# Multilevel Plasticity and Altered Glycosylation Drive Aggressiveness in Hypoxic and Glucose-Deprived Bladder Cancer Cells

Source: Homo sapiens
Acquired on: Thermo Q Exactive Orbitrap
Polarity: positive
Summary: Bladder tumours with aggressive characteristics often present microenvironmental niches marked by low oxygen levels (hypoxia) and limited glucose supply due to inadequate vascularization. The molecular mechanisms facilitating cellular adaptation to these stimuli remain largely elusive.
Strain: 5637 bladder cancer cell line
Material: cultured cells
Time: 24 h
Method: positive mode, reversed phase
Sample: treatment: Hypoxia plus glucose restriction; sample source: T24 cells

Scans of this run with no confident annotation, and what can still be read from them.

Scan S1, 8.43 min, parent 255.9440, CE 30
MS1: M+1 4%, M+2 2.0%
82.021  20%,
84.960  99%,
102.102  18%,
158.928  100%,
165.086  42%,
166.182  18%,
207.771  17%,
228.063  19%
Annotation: Reads as inorganic or metal-containing ion. A better scan would help confirm this. (p = 0.78)

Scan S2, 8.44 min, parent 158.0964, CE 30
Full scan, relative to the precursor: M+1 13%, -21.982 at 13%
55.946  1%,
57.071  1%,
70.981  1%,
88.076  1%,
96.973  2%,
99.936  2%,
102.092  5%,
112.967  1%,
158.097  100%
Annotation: Ion formula probably C11H12N+. Possibly formed in the source.

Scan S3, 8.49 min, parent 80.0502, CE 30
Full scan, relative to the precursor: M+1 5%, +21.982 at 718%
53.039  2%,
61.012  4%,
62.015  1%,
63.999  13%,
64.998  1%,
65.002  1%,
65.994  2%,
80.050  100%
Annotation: Neutral losses: HCN to 53.039. Small ions: 53.039 C4H5+.

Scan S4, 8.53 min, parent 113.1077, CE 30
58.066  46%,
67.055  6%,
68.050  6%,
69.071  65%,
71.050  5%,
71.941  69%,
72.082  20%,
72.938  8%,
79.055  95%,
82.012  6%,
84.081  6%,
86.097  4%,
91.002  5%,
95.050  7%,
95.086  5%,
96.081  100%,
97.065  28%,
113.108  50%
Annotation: Ion formula probably C6H13N2+. The call may need more than this one scan. (p = 0.80) The spectrum may be mixed.
Peak assignments: 113.108 = precursor | 96.081 = C6H10N+ loss of NH3 | 86.097 = C5H12N+ loss of HCN | 84.081 = C5H10N+ loss of CH3N | 72.082 = C4H10N+ loss of C2H3N | 69.071 = C5H9+ loss of CH4N2 | 68.050 = C4H6N+ loss of C2H7N | 67.055 = C5H7+ loss of CH6N2 | 58.066 = C3H8N+ loss of C3H5N

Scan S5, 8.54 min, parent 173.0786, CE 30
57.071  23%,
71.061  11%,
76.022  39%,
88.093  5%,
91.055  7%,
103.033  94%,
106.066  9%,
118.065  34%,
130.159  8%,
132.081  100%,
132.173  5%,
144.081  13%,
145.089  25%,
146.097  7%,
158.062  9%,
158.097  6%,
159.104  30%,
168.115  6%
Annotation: Small ions: 106.066 C7H8N+, 57.071 C4H9+. The spectrum may be mixed.

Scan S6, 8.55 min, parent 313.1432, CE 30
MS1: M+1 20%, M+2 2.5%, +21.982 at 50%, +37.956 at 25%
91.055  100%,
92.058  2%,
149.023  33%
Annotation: [M+H]+ of C19H20O4; probably Benzyl butyl phthalate, CCCCOC(=O)c1ccccc1C(=O)OCc1ccccc1 or a near isomer. Likely class: Benzene and substituted derivatives. (p = 0.86).
Chance of each structure for C19H20O4 [M+H]+: Benzyl butyl phthalate, CCCCOC(=O)c1ccccc1C(=O)OCc1ccccc1 86% | none of these 14%
Peak assignments: 149.023 = C8H5O3+ loss of C11H16O | 91.055 = C7H7+

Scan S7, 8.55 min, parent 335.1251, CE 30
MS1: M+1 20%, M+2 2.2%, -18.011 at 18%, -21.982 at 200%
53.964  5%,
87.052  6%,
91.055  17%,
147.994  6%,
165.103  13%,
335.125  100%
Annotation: Composition C19H20NaO4+; not identified further. Another ion of the same compound would help confirm this.

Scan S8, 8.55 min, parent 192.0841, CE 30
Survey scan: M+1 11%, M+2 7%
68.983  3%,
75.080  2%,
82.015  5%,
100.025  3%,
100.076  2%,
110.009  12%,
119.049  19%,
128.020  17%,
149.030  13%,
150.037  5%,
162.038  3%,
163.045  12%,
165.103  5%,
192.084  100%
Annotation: Composition C11H14NS+; not identified further. A better scan would help confirm this.

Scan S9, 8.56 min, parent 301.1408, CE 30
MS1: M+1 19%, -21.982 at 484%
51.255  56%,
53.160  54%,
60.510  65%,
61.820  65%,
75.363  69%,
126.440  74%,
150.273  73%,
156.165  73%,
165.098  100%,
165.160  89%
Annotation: Composition C16H22NaO4+; not identified further. Another ion of the same compound would help confirm this. Some main peaks are unassigned, so the spectrum may be mixed.

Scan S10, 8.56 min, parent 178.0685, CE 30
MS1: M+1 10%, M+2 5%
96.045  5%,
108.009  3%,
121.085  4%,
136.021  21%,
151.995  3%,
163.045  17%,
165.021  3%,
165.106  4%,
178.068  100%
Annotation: Composition C10H12NS+; not identified further. A better scan would help confirm this. (p = 0.97).
Peak assignments: 178.068 = precursor | 163.045 = C9H9NS+• | 136.021 = C7H6NS+ loss of C3H6

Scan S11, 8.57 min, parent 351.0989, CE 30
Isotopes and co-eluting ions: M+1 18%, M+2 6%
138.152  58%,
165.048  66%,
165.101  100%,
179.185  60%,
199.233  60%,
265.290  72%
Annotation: Composition C19H20KO4+; not identified further. Another ion of the same compound would help confirm this. Some main peaks are unassigned, so the spectrum may be mixed.

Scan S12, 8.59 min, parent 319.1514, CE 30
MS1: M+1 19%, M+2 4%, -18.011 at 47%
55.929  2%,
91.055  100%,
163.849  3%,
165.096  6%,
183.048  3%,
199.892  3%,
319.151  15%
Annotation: Small ions: 91.055 C7H7+. Commonly read as 91.055 (benzyl or tropylium), though other structures fit.

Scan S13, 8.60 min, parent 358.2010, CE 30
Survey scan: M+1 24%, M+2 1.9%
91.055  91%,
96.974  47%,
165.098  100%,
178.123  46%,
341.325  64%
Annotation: Ion formula probably C21H28NO4+.

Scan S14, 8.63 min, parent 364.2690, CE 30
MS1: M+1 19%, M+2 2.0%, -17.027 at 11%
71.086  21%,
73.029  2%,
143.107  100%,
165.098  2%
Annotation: Likely formula C18H34O6 ([M+NH4]+, ion C18H38NO6+). (p = 0.88).
Chance of each structure for C18H34O6 [M+NH4]+: CCC(CC)C(=O)OCCOCCOCCOC(=O)C(CC)CC 10% | CCC(C)(C)C(=O)OCCOCCOCCOC(=O)C(C)(C)CC 7% | none of these 83%
Peak assignments: 143.107 = C8H15O2+ | 71.086 = C5H11+

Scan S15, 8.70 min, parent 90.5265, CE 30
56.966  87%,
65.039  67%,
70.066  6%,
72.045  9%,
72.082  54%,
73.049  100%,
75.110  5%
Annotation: No confident match or formula.

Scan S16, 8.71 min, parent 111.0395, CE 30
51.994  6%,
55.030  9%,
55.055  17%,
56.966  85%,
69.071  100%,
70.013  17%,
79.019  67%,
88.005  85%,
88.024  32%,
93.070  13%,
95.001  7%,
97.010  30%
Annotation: No annotation. The spectrum may be mixed.

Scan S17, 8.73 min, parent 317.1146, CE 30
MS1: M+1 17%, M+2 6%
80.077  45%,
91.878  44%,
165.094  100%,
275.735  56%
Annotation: Composition C16H22KO4+; not identified further. Another ion of the same compound would help confirm this. Some main peaks are unassigned, so the spectrum may be mixed.

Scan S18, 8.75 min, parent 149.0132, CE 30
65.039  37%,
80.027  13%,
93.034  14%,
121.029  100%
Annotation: No annotation. The spectrum may be mixed.

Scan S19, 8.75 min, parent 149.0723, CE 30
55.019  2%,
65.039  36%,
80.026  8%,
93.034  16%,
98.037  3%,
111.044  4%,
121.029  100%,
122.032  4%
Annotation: Small ions: 93.034 C6H5O+, 65.039 C5H5+. The spectrum may be mixed.

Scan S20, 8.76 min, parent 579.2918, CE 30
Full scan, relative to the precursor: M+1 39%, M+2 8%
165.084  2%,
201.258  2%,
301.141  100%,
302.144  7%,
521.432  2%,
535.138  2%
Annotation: Ion formula probably C32H44NaO8+. A better scan would help confirm this.

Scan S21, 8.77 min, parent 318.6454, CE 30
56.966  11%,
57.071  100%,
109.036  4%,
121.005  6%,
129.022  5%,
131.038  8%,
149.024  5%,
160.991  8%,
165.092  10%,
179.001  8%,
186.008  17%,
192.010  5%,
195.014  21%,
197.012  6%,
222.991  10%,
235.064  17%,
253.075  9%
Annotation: Reads as multiply charged ion. Another ion of the same compound would help confirm this. (p = 0.90) The spectrum may be mixed.

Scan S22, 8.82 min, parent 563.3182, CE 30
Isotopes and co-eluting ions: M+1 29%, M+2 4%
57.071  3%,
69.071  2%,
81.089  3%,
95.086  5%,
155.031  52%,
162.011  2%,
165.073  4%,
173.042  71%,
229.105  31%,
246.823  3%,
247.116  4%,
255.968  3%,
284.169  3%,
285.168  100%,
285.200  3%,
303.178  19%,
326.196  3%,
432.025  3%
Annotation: No confident match or formula.

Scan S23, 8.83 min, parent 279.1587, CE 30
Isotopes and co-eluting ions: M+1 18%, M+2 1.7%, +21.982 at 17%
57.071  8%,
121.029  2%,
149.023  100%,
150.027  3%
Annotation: Tentatively Dibutyl phthalate, CCCCOC(=O)c1ccccc1C(=O)OCCCC or a related isomer (C16H22O4, [M+H]+). Likely class: Benzene and substituted derivatives. (p = 0.68).
Chance of each structure for C16H22O4 [M+H]+: Dibutyl phthalate, CCCCOC(=O)c1ccccc1C(=O)OCCCC 68% | Diisobutyl phthalate, CC(C)COC(=O)c1ccccc1C(=O)OCC(C)C 9% | none of these 23%
Peak assignments: 149.023 = C8H5O3+ loss of C8H18O | 57.071 = C4H9+

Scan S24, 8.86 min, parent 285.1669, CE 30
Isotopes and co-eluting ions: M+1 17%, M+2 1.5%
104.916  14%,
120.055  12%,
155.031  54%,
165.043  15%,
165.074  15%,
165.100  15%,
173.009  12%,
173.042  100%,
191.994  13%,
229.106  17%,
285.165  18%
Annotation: Neutral losses: C4H8 to 229.106. Small ions: 120.055 C6H6N3+.

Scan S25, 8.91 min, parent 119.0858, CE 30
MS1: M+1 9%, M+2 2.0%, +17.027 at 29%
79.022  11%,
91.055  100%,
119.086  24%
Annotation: Ion formula probably C9H11+. (p = 0.87).
Chance of each structure for C9H12O [M+H-H2O]+: 2-Phenyl-2-propanol, CC(C)(O)c1ccccc1 30% | none of these 70%
Peak assignments: 119.086 = precursor | 91.055 = C7H7+ loss of C2H4
